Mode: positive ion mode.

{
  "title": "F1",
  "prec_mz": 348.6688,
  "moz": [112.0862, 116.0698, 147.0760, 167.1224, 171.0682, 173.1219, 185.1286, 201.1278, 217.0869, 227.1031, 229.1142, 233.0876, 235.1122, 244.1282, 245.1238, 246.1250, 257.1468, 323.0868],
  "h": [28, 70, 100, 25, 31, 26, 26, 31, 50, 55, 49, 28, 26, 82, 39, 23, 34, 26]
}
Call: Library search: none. No confident formula. Low-mass fragments fit 116.0698 C5H10NO2+. It comes off at 1.4 min.

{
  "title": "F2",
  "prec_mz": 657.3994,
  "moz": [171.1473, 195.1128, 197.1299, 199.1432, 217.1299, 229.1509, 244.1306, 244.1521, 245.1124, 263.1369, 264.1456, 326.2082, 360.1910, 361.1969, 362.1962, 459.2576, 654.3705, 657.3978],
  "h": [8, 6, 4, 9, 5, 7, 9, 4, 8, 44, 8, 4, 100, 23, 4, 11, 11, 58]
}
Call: [M+H]+ of C34H52N6O7; a weak lead is CC(C)C(N)C(=O)NC(C(=O)NC(C(=O)N1CCCC1C(=O)N1CCCC1C(=O)NC(Cc1ccccc1)C(=O)O)C(C)C)C(C)C or something close to it. Class: Polypeptides. It comes off at 3.3 min.
Assigned peaks: 657.3978 precursor; 244.1521 C12H22NO4+; 217.1299 C8H17N4O3+; 199.1432 C10H19N2O2+; 195.1128 C10H15N2O2+
Ranked candidates for C34H52N6O7 [M+H]+: 70% CC(C)C(N)C(=O)NC(C(=O)NC(C(=O)N1CCCC1C(=O)N1CCCC1C(=O)NC(Cc1ccccc1)C(=O)O)C(C)C)C(C)C; 30% none of these

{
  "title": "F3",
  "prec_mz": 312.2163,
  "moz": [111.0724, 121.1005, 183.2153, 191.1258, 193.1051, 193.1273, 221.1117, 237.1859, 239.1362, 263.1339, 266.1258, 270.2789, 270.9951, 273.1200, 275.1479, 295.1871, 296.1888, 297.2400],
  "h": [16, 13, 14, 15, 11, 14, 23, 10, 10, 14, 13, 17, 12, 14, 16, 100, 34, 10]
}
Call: Ion formula probably C17H30NO4+. This scan alone may not settle the call. Some main peaks are unassigned, so the spectrum may be mixed. It comes off at 5.1 min.

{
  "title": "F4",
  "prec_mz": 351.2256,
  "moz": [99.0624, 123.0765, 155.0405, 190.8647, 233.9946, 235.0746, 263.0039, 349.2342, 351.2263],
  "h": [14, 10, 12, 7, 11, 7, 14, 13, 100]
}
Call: Ion formula probably C17H32N2NaO4+. Another ion of the same compound would help confirm this. It comes off at 5.2 min.

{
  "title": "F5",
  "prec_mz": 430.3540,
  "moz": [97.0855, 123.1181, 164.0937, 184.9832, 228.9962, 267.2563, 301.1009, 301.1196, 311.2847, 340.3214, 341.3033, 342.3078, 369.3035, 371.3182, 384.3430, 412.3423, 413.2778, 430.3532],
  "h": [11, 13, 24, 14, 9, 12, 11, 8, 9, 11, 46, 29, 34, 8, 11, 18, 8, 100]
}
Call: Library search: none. No confident formula. Precursor loses H2O to 412.3423. Low-mass fragments fit 123.1181 C9H15+. It comes off at 6.7 min.

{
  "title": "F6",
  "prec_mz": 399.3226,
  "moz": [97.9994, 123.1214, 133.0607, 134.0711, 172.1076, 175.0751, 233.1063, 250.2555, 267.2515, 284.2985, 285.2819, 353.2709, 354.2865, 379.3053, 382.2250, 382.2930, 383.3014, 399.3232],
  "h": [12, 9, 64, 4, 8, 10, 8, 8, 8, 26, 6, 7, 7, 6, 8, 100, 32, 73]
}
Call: [M+H]+ of C22H42N2O4; a weak lead is 4-amino-2-(octadecanoylamino)-4-oxobutanoic acid, CCCCCCCCCCCCCCCCCC(=O)NC(CC(N)=O)C(=O)O or something close to it. It comes off at 6.9 min.
Assigned peaks: 399.3232 precursor; 382.2930 C22H40NO4+ loss of NH3; 353.2709 C21H37O4+ loss of CH6N2; 250.2555 C17H32N+ loss of C5H11NO4; 175.0751 C11H11O2+; 133.0607 C4H9N2O3+
Ranked candidates for C22H42N2O4 [M+H]+: 38% 4-amino-2-(octadecanoylamino)-4-oxobutanoic acid, CCCCCCCCCCCCCCCCCC(=O)NC(CC(N)=O)C(=O)O; 62% none of these

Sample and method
Source: Staphylococcus epidermidis
Acquired on: maXis
Setting: healthy human skin isolate
Medium: Tryptic Soy Broth
Material: bacterial culture supernatant extract
Extract: methanol
Study: Staphylococcus healthy skin isolates
